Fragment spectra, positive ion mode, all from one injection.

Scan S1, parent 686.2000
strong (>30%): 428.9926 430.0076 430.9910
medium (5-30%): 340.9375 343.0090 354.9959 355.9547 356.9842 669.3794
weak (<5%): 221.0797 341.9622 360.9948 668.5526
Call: Reads as siloxane background ion. A better scan would help confirm this. It comes off at 1307 s.

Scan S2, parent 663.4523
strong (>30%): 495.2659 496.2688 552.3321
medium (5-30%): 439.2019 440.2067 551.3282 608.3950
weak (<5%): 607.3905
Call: Likely Tris(2,4-di-tert-butylphenyl)phosphate, CC(C)(C)c1ccc(OP(=O)(Oc2ccc(C(C)(C)C)cc2C(C)(C)C)Oc2ccc(C(C)(C)C)cc2C(C)(C)C)c(C(C)(C)C)c1 (C42H63O4P, [M+H]+). It comes off at 1266 s.
Fragment ions: 439.2019 C26H32O4P+; 495.2659 C30H40O4P+; 551.3282 C34H48O4P+; 552.3321 C34H49O4P+•; 608.3950 C38H57O4P+•
Possible structures for C42H63O4P [M+H]+ (probability): Tris(2,4-di-tert-butylphenyl)phosphate, CC(C)(C)c1ccc(OP(=O)(Oc2ccc(C(C)(C)C)cc2C(C)(C)C)Oc2ccc(C(C)(C)C)cc2C(C)(C)C)c(C(C)(C)C)c1 (0.82); not listed (0.18)

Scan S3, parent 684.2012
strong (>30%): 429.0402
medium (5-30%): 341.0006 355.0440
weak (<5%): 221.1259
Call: Reads as siloxane background ion. A better scan would help confirm this. It comes off at 1297 s.

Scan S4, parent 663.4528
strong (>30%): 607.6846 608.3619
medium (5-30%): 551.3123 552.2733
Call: Composition C42H64O4P+; not identified further. A better scan would help confirm this. Much of the strong signal is not assigned to this ion. It comes off at 1257 s.

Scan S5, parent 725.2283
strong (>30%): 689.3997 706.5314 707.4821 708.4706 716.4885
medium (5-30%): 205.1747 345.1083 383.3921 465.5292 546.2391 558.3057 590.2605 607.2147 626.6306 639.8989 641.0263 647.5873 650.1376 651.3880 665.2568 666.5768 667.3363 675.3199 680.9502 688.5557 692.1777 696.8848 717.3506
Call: Ion formula probably C33H41O18+. A better scan would help confirm this. Much of the strong signal is not assigned to this ion. It comes off at 1300 s.

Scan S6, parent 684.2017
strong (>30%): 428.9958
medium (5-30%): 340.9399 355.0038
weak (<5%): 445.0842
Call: Reads as siloxane background ion. A better scan would help confirm this. It comes off at 1307 s.

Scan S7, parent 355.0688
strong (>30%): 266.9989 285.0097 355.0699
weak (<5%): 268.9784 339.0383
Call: Reads as siloxane background ion. It comes off at 1295 s.

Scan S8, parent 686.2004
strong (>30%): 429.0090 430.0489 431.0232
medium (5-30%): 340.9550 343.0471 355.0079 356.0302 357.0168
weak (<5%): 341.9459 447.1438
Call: Reads as siloxane background ion. A better scan would help confirm this. It comes off at 1288 s.

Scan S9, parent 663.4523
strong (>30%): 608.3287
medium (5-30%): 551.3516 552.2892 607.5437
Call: Composition C42H64O4P+; not identified further. A better scan would help confirm this. Much of the strong signal is not assigned to this ion. It comes off at 1266 s.

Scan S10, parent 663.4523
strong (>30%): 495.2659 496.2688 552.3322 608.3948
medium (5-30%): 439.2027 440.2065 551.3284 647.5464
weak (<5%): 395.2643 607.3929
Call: Composition C42H64O4P+; not identified further. It comes off at 1298 s.
Fragment ions: 439.2027 C26H32O4P+; 495.2659 C30H40O4P+; 551.3284 C34H48O4P+; 552.3322 C34H49O4P+•; 608.3948 C38H57O4P+•

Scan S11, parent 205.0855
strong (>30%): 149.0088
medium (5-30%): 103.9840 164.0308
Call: Ion formula probably C12H13O3+. Much of the strong signal is not assigned to this ion. It comes off at 1270 s.

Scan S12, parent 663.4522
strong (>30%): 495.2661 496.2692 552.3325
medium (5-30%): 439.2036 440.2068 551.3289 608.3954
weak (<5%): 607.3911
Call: Likely Tris(2,4-di-tert-butylphenyl)phosphate, CC(C)(C)c1ccc(OP(=O)(Oc2ccc(C(C)(C)C)cc2C(C)(C)C)Oc2ccc(C(C)(C)C)cc2C(C)(C)C)c(C(C)(C)C)c1 (C42H63O4P, [M+H]+). It comes off at 1276 s.
Fragment ions: 439.2036 C26H32O4P+; 495.2661 C30H40O4P+; 551.3289 C34H48O4P+; 552.3325 C34H49O4P+•; 608.3954 C38H57O4P+•
Possible structures for C42H63O4P [M+H]+ (probability): Tris(2,4-di-tert-butylphenyl)phosphate, CC(C)(C)c1ccc(OP(=O)(Oc2ccc(C(C)(C)C)cc2C(C)(C)C)Oc2ccc(C(C)(C)C)cc2C(C)(C)C)c(C(C)(C)C)c1 (0.82); not listed (0.18)

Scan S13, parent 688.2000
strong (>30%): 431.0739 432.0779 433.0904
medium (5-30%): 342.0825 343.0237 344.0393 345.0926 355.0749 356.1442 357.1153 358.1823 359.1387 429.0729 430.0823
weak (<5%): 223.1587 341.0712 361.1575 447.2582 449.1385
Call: Tentative formulas, best first: C36H34NO13+, score 0.21. It comes off at 1300 s.

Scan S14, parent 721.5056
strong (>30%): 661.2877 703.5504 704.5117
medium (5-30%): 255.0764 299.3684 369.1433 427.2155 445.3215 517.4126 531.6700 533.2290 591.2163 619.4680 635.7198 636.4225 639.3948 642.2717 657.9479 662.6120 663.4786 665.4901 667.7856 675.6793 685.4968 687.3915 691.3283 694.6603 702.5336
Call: Ion formula probably C38H73O12+. A better scan would help confirm this. It comes off at 1276 s.

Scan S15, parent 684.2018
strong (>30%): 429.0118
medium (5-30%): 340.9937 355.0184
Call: Reads as siloxane background ion. A better scan would help confirm this. It comes off at 1288 s.

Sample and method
Acquired on: LTQ Velos ETD
Run type: blank
Method: LC-MS/MS lipidomics positive mode
Title: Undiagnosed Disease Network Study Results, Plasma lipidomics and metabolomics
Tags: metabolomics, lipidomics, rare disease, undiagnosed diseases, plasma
